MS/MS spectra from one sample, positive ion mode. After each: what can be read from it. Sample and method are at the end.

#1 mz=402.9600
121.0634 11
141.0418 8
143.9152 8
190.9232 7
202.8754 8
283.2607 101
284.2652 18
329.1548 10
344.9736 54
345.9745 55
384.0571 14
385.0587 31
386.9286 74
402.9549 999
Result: Reads as inorganic or metal-containing ion. This scan alone may not settle the call. Estimated probability 0.78. Retention time: 428 s.

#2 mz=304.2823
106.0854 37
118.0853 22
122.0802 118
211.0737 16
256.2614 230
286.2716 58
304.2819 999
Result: Tentatively N,N-bis(2-hydroxyethyl)tridecan-1-amine oxide, CCCCCCCCCCCCC[N+]([O-])(CCO)CCO or a related isomer (C17H37NO3, [M+H]+). Class: Organonitrogen compounds. Estimated probability 0.52. Retention time: 434 s.
Fragment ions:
  106.0854 = C4H12NO2+
  118.0853 = C5H12NO2+
  122.0802 = C4H12NO3+
  256.2614 = C16H34NO+
  286.2716 = C17H36NO2+
  304.2819 = C17H38NO3+ precursor
Ranked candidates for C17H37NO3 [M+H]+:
  N,N-bis(2-hydroxyethyl)tridecan-1-amine oxide, CCCCCCCCCCCCC[N+]([O-])(CCO)CCO: 0.39
  not listed: 0.61

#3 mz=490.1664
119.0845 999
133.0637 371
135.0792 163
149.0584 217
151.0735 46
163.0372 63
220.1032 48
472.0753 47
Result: Fragments with one fitting formula: 135.0792 C9H11O+, 119.0845 C9H11+. Retention time: 518 s.

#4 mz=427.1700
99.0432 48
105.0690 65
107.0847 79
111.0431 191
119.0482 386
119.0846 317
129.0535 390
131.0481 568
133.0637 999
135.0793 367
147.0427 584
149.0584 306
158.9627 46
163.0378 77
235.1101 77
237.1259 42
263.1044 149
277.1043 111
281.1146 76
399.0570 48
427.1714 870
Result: Tentative composition C22H28NaO7+. This scan alone may not settle the call. Estimated probability 0.66. Retention time: 436 s.
Fragment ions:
  99.0432 = C5H7O2+
  105.0690 = C8H9+
  107.0847 = C8H11+
  111.0431 = C6H7O2+
  119.0482 = C8H7O+
  119.0846 = C9H11+
  129.0535 = C6H9O3+
  131.0481 = C9H7O+
  133.0637 = C9H9O+
  135.0793 = C9H11O+
  147.0427 = C9H7O2+
  149.0584 = C9H9O2+
  163.0378 = C9H7O3+
  235.1101 = C17H15O+
  237.1259 = C17H17O+
  277.1043 = C15H17O5+
  281.1146 = C18H17O3+
  427.1714 = C22H28NaO7+ precursor

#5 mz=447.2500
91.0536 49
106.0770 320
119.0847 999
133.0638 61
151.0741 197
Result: Ranked ion formulas (unconfirmed): C29H35O4+ (100% of fragment height). If right, neutral C29H34O4, [M+H]+. Under C29H35O4+: fragment formulas: 151.0741 C9H11O2+, 133.0638 C9H9O+, 119.0847 C9H11+, 91.0536 C7H7+. Retention time: 496 s.

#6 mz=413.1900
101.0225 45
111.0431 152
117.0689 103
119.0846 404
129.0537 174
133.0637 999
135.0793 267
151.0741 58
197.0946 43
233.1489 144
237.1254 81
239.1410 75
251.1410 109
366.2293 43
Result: Ranked ion formulas (unconfirmed): C22H30NaO6+ (88% of fragment height). Fragments with one fitting formula: 135.0793 C9H11O+, 129.0537 C6H9O3+, 119.0846 C9H11+, 117.0689 C9H9+, 111.0431 C6H7O2+. Retention time: 509 s.

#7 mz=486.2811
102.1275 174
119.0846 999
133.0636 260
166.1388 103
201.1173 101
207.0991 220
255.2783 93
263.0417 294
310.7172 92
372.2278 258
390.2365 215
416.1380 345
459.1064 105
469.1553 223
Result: Fragments with one fitting formula: 119.0846 C9H11+, 102.1275 C6H16N+. Retention time: 515 s.

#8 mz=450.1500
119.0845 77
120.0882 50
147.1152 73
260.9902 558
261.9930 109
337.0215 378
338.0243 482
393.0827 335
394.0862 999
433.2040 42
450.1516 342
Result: Fragments with one fitting formula: 147.1152 C11H15+, 119.0845 C9H11+. Retention time: 507 s.

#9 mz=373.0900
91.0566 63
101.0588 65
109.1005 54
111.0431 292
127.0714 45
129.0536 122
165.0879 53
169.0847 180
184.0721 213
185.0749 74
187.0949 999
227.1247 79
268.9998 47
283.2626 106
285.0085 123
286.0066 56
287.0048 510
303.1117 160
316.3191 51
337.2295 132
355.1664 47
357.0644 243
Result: Fragments with one fitting formula: 129.0536 C6H9O3+, 111.0431 C6H7O2+, 109.1005 C8H13+, 101.0588 C5H9O2+. Retention time: 439 s.

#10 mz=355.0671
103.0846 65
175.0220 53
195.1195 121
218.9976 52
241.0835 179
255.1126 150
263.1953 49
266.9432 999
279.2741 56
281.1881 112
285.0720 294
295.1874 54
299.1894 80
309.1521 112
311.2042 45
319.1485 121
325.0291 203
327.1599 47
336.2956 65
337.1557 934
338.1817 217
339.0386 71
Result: Reads as siloxane background ion. This scan alone may not settle the call. Estimated probability 0.93. Retention time: 453 s.

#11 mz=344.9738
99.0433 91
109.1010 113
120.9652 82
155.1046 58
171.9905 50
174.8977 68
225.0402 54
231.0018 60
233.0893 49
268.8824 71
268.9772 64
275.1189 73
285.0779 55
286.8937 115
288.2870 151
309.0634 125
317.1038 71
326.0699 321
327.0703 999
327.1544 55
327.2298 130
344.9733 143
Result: Fragments with one fitting formula: 109.1010 C8H13+, 99.0433 C5H7O2+. Retention time: 431 s.

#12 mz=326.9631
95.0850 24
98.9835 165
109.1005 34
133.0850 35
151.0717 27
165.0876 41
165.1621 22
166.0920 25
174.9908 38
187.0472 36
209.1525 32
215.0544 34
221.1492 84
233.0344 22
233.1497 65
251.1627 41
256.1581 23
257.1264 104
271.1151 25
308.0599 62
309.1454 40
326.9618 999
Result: Fragments with one fitting formula: 109.1005 C8H13+, 95.0850 C7H11+. Retention time: 469 s.

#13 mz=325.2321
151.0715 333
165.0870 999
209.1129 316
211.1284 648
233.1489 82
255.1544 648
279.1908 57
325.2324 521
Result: Unassigned. Retention time: 422 s.

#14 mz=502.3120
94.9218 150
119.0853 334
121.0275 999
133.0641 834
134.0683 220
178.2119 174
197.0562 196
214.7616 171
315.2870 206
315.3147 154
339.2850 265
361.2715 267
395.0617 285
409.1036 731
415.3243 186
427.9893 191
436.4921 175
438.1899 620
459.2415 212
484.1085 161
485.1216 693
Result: Tentative composition C29H44NO6+. Retention time: 470 s.

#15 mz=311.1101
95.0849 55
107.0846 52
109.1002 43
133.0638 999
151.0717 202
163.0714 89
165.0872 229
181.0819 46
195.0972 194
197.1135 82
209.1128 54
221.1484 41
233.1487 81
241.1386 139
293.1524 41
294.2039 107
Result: C16H15N4O3+; most likely C16H14N4O3 as [M+H]+. No structure assigned. This scan alone may not settle the call. Estimated probability 0.75. Retention time: 424 s.
Fragment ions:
  107.0846 = C8H11+
  133.0638 = C9H9O+

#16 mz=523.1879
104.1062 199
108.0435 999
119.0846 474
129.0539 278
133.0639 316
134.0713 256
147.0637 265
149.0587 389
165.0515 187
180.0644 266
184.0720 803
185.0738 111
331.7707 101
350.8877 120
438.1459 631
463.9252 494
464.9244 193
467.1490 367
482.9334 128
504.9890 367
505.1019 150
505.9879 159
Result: Fragments with one fitting formula: 129.0539 C6H9O3+, 119.0846 C9H11+, 108.0435 C6H6NO+, 104.1062 C5H14NO+. Often a marker: 104.1062 (choline); isomers are possible. Retention time: 458 s.

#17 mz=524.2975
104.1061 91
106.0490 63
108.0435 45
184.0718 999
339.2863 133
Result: Ranked ion formulas (unconfirmed): C31H42NO6+ (56% of fragment height). Fragments with one fitting formula: 106.0490 C3H8NO3+, 104.1061 C5H14NO+. Retention time: 443 s.

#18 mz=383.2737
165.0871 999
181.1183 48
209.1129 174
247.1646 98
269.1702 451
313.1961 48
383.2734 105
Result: Ranked ion formulas (unconfirmed): C20H40NaO5+ (90% of fragment height). Retention time: 483 s.

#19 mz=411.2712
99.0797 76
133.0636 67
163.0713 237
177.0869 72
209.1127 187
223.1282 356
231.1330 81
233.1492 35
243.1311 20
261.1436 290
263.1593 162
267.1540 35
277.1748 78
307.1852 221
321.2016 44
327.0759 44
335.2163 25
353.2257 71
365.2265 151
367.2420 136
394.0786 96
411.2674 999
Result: Fragments with one fitting formula: 99.0797 C6H11O+. Retention time: 445 s.

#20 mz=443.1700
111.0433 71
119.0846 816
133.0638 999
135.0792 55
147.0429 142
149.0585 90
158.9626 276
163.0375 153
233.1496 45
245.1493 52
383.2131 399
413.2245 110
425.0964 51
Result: Fragments with one fitting formula: 135.0792 C9H11O+, 119.0846 C9H11+, 111.0433 C6H7O2+. Retention time: 474 s.

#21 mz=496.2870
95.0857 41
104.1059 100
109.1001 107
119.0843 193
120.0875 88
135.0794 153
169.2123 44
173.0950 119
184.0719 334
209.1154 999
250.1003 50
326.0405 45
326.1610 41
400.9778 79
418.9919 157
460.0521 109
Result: Fragments with one fitting formula: 135.0794 C9H11O+, 119.0843 C9H11+, 109.1001 C8H13+, 104.1059 C5H14NO+. Retention time: 489 s.

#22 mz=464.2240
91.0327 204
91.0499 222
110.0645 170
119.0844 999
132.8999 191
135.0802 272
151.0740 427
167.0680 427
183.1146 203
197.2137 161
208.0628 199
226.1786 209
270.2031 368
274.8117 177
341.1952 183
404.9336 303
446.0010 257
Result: Tentative composition C24H34NO8+. Estimated probability 0.82. Retention time: 512 s.
Fragment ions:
  119.0844 = C9H11+
  135.0802 = C9H11O+
  151.0740 = C9H11O2+
  183.1146 = C14H15+
  226.1786 = C13H24NO2+
  270.2031 = C15H28NO3+
  341.1952 = C21H27NO3+•

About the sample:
Source: Homo sapiens
Instrument: LTQ Orbitrap Velos
Preparation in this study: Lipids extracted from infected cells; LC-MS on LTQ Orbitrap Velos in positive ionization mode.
Sample metadata: dose: MOI 5; strain: 2B4; material: cells; treatment: mock infection; time: 24 h post-infection; method: lipidomics, positive ionization, LTQ Orbitrap Velos
Title: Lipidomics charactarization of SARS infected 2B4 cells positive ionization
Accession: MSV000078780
